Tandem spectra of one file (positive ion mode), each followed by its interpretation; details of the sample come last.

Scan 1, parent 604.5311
strong (>30%): 189.112 [C9H17O4+]
medium (5-30%): 171.102 [C9H15O3+] 135.116 [C10H15+] 125.096 [C8H13O+] 109.101 [C8H13+] 97.101 [C7H13+] 95.086 [C7H11+] 81.070 [C6H9+] 59.050 [C3H7O+] 57.034 [C3H5O+]
Best ion formula, uncertain: C38H70NO4+. This ion alone may not settle the call. Confidence 0.59. Retention 6.2 min.

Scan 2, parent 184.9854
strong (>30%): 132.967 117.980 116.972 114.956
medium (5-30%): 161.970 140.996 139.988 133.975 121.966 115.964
Reads as inorganic or metal-containing ion. Confidence 0.80. Retention 6.3 min.

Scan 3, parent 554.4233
strong (>30%): 133.086 [C6H13O3+] 89.060 [C4H9O2+] 73.029 [C3H5O2+] 71.086 [C5H11+] 57.070 [C4H9+] 57.034 [C3H5O+]
medium (5-30%): 355.071 91.057 85.101 [C6H13+] 59.050 [C3H7O+]
Best ion formula, uncertain: C28H60NO9+. This scan alone may not settle the call. Confidence 0.66. Retention 6.2 min.
Ranked candidates for C28H56O9 [M+NH4]+: CCCCCCCCCCCCCC(=O)OCCOCCOCCOCCOCCOCCOCCO 0.16; other 0.84

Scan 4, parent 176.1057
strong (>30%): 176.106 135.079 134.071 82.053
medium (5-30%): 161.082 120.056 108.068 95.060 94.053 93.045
Best ion formula, uncertain: C11H14NO+. This spectrum alone may not be enough to confirm it. Retention 6.1 min.

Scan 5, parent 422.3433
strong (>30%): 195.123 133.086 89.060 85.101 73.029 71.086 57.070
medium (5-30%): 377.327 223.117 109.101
Small ions: 109.101 C8H13+, 89.060 C4H9O2+, 85.101 C6H13+, 73.029 C3H5O2+, 71.086 C5H11+, 57.070 C4H9+. Formula: undetermined. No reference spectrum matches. Retention 6.2 min.

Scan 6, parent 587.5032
strong (>30%): 189.112 [C9H17O4+] 170.118 125.096 [C8H13O+]
medium (5-30%): 171.102 [C9H15O3+] 135.117 [C10H15+] 109.101 [C8H13+] 97.101 [C7H13+] 95.086 [C7H11+] 83.086 [C6H11+] 81.070 [C6H9+]
Best ion formula, uncertain: C38H67O4+. Confidence 0.78. Retention 6.1 min.

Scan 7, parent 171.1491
strong (>30%): 171.149 [C9H19N2O+ precursor] 89.071 [C3H9N2O+] 72.045 [C3H6NO+]
medium (5-30%): 97.101 [C7H13+] 83.086 [C6H11+] 55.055 [C4H7+]
weak (<5%): 125.096 [C8H13O+] 107.085 [C8H11+] 100.112 [C6H14N+] 69.070
C9H19N2O+; most likely C9H18N2O as [M+H]+. No structure assigned. Confidence 0.89. Retention 6.1 min.
Ranked candidates for C9H18N2O [M+H]+: 3-Cyclohexyl-1,1-dimethylurea, CN(C)C(=O)NC1CCCCC1 0.28; other 0.72

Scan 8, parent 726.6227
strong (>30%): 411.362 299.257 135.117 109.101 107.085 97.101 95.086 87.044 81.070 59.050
Tentative formulas, best first: C43H84NO7+ (score 0.74, explains 92%). The first would be C43H83NO7 as [M+H]+. Assuming C43H84NO7+: main product ions: 299.257 C18H35O3+, 135.117 C10H15+, 109.101 C8H13+, 107.085 C8H11+, 97.101 C7H13+, 95.086 C7H11+, 87.044 C4H7O2+, 81.070 C6H9+, 59.050 C3H7O+. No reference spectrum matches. Retention 6.2 min.

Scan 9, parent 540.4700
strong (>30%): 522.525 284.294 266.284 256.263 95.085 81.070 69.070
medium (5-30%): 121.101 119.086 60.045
Small ions: 121.101 C9H13+, 119.086 C9H11+, 95.085 C7H11+, 81.070 C6H9+, 69.070 C5H9+, 60.045 C2H6NO+. Formula: undetermined. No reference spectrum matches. Retention 6.2 min.

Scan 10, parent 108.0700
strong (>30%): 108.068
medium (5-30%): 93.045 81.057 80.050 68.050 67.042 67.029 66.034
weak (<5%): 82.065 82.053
Small ions: 93.045 C5H5N2+, 80.050 C5H6N+, 68.050 C4H6N+, 67.029 C3H3N2+, 66.034 C4H4N+. Formula: undetermined. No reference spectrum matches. Retention 6.1 min.

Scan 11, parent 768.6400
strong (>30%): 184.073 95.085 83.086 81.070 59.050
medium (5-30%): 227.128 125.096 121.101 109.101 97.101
Small ions: 121.101 C9H13+, 109.101 C8H13+, 97.101 C7H13+, 95.085 C7H11+, 83.086 C6H11+, 81.070 C6H9+, 59.050 C3H7O+. Formula: undetermined. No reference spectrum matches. Retention 6.2 min.

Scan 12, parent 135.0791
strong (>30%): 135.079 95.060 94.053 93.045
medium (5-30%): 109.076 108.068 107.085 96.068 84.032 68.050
Losses from the precursor: HCN to 108.068. Small ions: 107.085 C8H11+, 95.060 C5H7N2+, 93.045 C5H5N2+, 68.050 C4H6N+. Formula: undetermined. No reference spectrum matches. Retention 6.2 min.

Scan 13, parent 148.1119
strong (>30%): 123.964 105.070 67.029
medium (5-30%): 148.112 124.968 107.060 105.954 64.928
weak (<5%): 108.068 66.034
The ion is C10H14N+. This scan alone may not settle the call. Some main peaks are unassigned, so the spectrum may be mixed. Retention 6.1 min.

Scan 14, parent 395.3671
strong (>30%): 395.367 [C29H47+ precursor] 159.117 [C12H15+] 147.117 [C11H15+] 145.101 [C11H13+] 133.101 [C10H13+] 95.086 [C7H11+] 81.070 [C6H9+]
medium (5-30%): 71.086 [C5H11+] 69.070 [C5H9+] 57.070 [C4H9+]
C29H47+; most likely C29H50O2 as [M+H-2H2O]+. No structure assigned. Confidence 0.86. Retention 6.3 min.

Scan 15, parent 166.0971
strong (>30%): 166.097 [C8H12N3O+ precursor] 125.082 124.087 [C6H10N3+] 122.071 [C6H8N3+]
medium (5-30%): 148.087 [C8H10N3+] 123.067 120.081 107.060 [C6H7N2+] 83.060 [C4H7N2+]
weak (<5%): 123.075
C8H12N3O+; most likely C8H11N3O as [M+H]+. No structure assigned. Confidence 0.88. Retention 6.1 min.
Ranked candidates for C8H11N3O [M+H]+: N-[(2-methylpyrimidin-4-yl)methyl]acetamide, CC(=O)NCc1ccnc(C)n1 0.05; CC(=O)Cc1cnc(C)nc1N (in silico) 0.05; Cc1ncc(CCC=O)c(N)n1 (in silico) 0.03; other 0.87

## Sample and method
MS platform: Q Exactive
Study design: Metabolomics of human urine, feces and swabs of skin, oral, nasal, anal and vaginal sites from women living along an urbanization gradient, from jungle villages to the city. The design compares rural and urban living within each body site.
Method: C18 positive ESI, Q Exactive
Run type: blank
Dataset: Amerindians UrbanizationGradient
MassIVE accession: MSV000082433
